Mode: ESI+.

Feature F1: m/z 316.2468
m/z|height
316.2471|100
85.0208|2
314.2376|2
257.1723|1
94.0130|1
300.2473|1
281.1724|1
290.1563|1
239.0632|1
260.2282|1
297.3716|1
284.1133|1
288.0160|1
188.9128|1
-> Ion formula probably C17H34NO4+. This scan alone may not settle the call. tR 8.0 min.

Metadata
Sample origin: Homo sapiens
Acquired on: micrOTOF-Q II
Data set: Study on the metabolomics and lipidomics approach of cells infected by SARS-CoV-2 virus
